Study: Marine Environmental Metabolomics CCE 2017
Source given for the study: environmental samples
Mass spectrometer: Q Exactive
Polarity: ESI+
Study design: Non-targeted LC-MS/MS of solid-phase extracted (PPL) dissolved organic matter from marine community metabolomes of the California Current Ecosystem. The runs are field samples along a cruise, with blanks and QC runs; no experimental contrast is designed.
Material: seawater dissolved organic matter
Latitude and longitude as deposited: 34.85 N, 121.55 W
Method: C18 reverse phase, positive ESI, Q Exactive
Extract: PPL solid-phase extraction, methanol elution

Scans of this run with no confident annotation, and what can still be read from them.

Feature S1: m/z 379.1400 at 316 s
[157.1012,191] [C12H13+] [171.1167,201] [C13H15+] [227.1073,192] [C15H15O2+]
[255.1375,209] [C17H19O2+] [273.1125,219] [C16H17O4+] [287.1281,258] [C17H19O4+]
[297.1479,212] [301.1433,220] [C18H21O4+] [315.1227,298] [C18H19O5+]
[315.1587,387] [319.1196,197] [333.1333,263] [C18H21O6+]
[333.1644,210] [343.1549,255] [347.1608,203]
[361.1287,322] [C19H21O7+] [361.1661,401] [379.1374,1000] [C19H23O8+ precursor]
Result: Composition C19H23O8+; not identified further. Estimated probability 0.98.

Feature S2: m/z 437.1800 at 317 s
[95.0491,511] [C6H7O+] [147.0802,519] [C10H11O+] [227.1066,563] [C15H15O2+]
[253.1222,673] [C17H17O2+] [285.1119,509] [C17H17O4+] [295.1320,500] [C19H19O3+]
[299.1277,589] [C18H19O4+] [313.1067,506] [313.1427,615] [C19H21O4+]
[327.1590,697] [C20H23O4+] [341.1378,591] [C20H21O5+] [355.1546,508] [C21H23O5+]
[359.1495,517] [C20H23O6+] [373.1670,806] [383.1490,531] [C22H23O6+]
[387.1471,505] [401.1622,746] [419.1758,1000]
Result: Tentative composition C22H29O9+. Class: Prenol lipids. Estimated probability 0.84.
Structure candidates for C22H28O9 [M+H]+, most likely first: holocanthone, CC(=O)OC1C(=O)OC2CC3C(C)=CC(=O)C(O)C3(C)C3C4(O)OCC23C1C(C)C4O: 38%; not listed: 62%

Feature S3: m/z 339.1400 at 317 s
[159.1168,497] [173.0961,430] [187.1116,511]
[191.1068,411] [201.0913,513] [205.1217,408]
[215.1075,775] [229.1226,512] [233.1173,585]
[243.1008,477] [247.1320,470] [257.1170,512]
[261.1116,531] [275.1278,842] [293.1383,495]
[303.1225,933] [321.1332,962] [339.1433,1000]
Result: Likely calcium adduct ion: CaC17H28O2Cl+. Estimated probability 0.53.

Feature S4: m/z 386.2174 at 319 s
[85.0649,189] [C5H9O+] [88.0394,946] [C3H6NO2+] [95.0855,366] [C7H11+]
[133.1012,79] [C10H13+] [145.0860,99] [155.1069,137] [C9H15O2+]
[175.1119,382] [C12H15O+] [202.1225,183] [C13H16NO+] [203.1067,545] [C13H15O2+]
[207.1382,156] [C13H19O2+] [230.1173,91] [234.1485,94] [C14H20NO2+]
[235.1329,198] [C14H19O3+] [262.1434,112] [294.1696,167] [C16H24NO4+]
[322.1660,121] [C17H24NO5+] [351.1443,98] [354.1915,1000] [C18H28NO6+]
Result: C19H32NO7+; most likely C19H31NO7 as [M+H]+. No structure assigned. Estimated probability 0.81.

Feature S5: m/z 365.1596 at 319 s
[157.1011,265] [C12H13+] [199.1121,252] [C14H15O+] [213.1276,268] [C15H17O+]
[215.1073,227] [C14H15O2+] [241.1225,306] [C16H17O2+] [255.1384,292] [C17H19O2+]
[259.1333,316] [C16H19O3+] [273.1137,254] [273.1469,245]
[283.1331,273] [C18H19O3+] [287.1292,338] [301.1432,551] [C18H21O4+]
[305.1397,233] [319.1546,334] [C18H23O5+] [329.1385,408] [C19H21O5+]
[333.1413,295] [347.1504,694] [365.1607,1000] [C19H25O7+ precursor]
Result: C19H25O7+; most likely C19H24O7 as [M+H]+. No structure assigned. Estimated probability 0.96.

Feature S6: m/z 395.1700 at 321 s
[182.0811,308] [215.1068,263] [C14H15O2+] [243.1385,245] [C16H19O2+]
[257.1167,256] [C16H17O3+] [271.1327,340] [C17H19O3+] [285.1124,264] [C17H17O4+]
[285.1479,336] [C18H21O3+] [289.1426,231] [C17H21O4+] [299.1270,289] [C18H19O4+]
[313.1428,328] [C19H21O4+] [317.1382,340] [C18H21O5+] [331.1195,235]
[331.1541,445] [C19H23O5+] [349.1655,283] [C19H25O6+] [359.1489,400] [C20H23O6+]
[363.1520,230] [377.1614,628] [395.1691,1000] [C20H27O8+ precursor]
Result: C20H27O8+; most likely C20H26O8 as [M+H]+. No structure assigned. Estimated probability 0.95.

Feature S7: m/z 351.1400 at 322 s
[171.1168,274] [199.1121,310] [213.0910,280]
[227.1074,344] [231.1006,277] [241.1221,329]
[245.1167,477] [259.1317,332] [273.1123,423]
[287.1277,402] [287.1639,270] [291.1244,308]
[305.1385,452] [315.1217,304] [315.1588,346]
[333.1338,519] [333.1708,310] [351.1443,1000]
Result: Likely calcium adduct ion: CaC18H28O2Cl+. Estimated probability 0.52.

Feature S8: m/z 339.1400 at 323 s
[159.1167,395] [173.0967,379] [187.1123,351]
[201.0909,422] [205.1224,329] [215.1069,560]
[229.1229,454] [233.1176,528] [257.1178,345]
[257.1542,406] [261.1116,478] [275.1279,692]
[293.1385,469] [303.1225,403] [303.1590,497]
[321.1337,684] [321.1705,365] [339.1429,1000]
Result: Likely calcium adduct ion: CaC17H28O2Cl+. Estimated probability 0.53.

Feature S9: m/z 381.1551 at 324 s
[173.0961,302] [C12H13O+] [215.1069,343] [C14H15O2+] [229.1220,345] [C15H17O2+]
[243.1381,279] [C16H19O2+] [257.1167,347] [C16H17O3+] [271.1326,326] [C17H19O3+]
[275.1277,288] [C16H19O4+] [285.1119,344] [C17H17O4+] [289.1438,309] [C17H21O4+]
[299.1273,399] [C18H19O4+] [303.1227,343] [C17H19O5+] [317.1385,600] [C18H21O5+]
[335.1496,441] [C18H23O6+] [345.1336,455] [C19H21O6+] [345.1706,275]
[363.1443,542] [C19H23O7+] [363.1837,258] [381.1546,1000] [C19H25O8+ precursor]
Result: Tentative composition C19H25O8+. Estimated probability 0.82.

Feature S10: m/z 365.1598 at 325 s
[157.1013,295] [C12H13+] [171.1175,251] [C13H15+] [199.1118,333] [C14H15O+]
[213.0926,232] [213.1274,260] [C15H17O+] [227.1067,233] [C15H15O2+]
[241.1224,323] [C16H17O2+] [255.1378,313] [C17H19O2+] [259.1334,259] [C16H19O3+]
[273.1485,271] [C17H21O3+] [283.1332,301] [C18H19O3+] [287.1275,341] [C17H19O4+]
[301.1432,559] [C18H21O4+] [319.1544,314] [C18H23O5+] [329.1385,322] [C19H21O5+]
[333.1407,228] [347.1504,564] [365.1605,1000] [C19H25O7+ precursor]
Result: C19H25O7+; most likely C19H24O7 as [M+H]+. No structure assigned. Estimated probability 0.87.

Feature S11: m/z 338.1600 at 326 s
[95.0855,986] [C7H11+] [124.0393,1000] [C6H6NO2+] [138.0550,454] [C7H8NO2+]
[173.0960,745] [C12H13O+] [186.0580,531] [200.1065,286] [C13H14NO+]
[201.0914,402] [C13H13O2+] [228.1015,374] [C14H14NO2+] [246.1126,398] [C14H16NO3+]
[260.1293,386] [270.2059,772] [278.1397,403] [C15H20NO4+]
[306.1339,408] [C16H20NO5+] [320.1523,412] [320.1871,309]
[321.1330,331] [C17H21O6+] [321.1702,295] [338.1596,671] [C17H24NO6+ precursor]
Result: C17H24NO6+; most likely C17H23NO6 as [M+H]+. No structure assigned. Estimated probability 0.85.

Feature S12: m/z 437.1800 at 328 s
[227.1070,686] [C15H15O2+] [253.1216,666] [C17H17O2+] [266.1364,731]
[267.1377,700] [C18H19O2+] [271.1326,593] [C17H19O3+] [295.1331,591] [C19H19O3+]
[313.1428,903] [C19H21O4+] [327.1583,617] [C20H23O4+] [341.1405,653]
[355.1544,817] [C21H23O5+] [359.1505,778] [373.1292,660] [C20H21O7+]
[373.1713,679] [391.1758,579] [C21H27O7+] [401.1599,823] [C22H25O7+]
[405.1664,642] [419.1310,609] [419.1758,1000]
Result: Composition C22H29O9+; not identified further. This scan alone may not settle the call. Estimated probability 0.93.
Structure candidates for C22H28O9 [M+H]+, most likely first: holocanthone, CC(=O)OC1C(=O)OC2CC3C(C)=CC(=O)C(O)C3(C)C3C4(O)OCC23C1C(C)C4O: 22%; Samaderine X, CC(=O)OC1C(=O)OC2CC3C(C)=CC(=O)C(O)C3(C)C3C(O)C(O)C4(C)OCC23C14: 10%; COC1C(=O)OC2OC34C(=O)OC5CC(C(C)(C)C)C21C53CC1OC(=O)C(C)C14OC: 6%; not listed: 62%

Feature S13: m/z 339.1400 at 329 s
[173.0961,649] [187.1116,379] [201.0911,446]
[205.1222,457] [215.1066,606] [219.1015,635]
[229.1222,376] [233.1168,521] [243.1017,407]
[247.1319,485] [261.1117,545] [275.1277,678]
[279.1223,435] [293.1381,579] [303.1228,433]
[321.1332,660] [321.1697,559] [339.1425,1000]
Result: Likely calcium adduct ion: CaC17H28O2Cl+. Estimated probability 0.50.

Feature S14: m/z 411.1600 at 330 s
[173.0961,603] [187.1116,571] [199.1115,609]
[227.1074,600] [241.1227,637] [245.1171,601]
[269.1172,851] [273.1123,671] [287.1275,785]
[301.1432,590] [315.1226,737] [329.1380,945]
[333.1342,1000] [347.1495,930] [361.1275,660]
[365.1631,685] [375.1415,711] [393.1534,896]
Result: Likely calcium adduct ion: CaC15H33NO7S+. This scan alone may not settle the call. Estimated probability 0.71.

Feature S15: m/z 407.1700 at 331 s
[109.0652,189] [C7H9O+] [135.0803,173] [C9H11O+] [173.0964,199] [C12H13O+]
[241.1209,188] [269.1172,215] [C17H17O3+] [283.1330,173] [C18H19O3+]
[297.1483,219] [C19H21O3+] [301.1440,183] [C18H21O4+] [325.1432,256] [C20H21O4+]
[329.1390,282] [C19H21O5+] [343.1550,388] [C20H23O5+] [347.1518,174]
[361.1655,239] [C20H25O6+] [371.1480,225] [C21H23O6+] [375.1503,207]
[389.1599,464] [C21H25O7+] [389.2060,597] [407.1706,1000] [C21H27O8+ precursor]
Result: C21H27O8+; most likely C21H26O8 as [M+H]+. No structure assigned. Estimated probability 0.82.
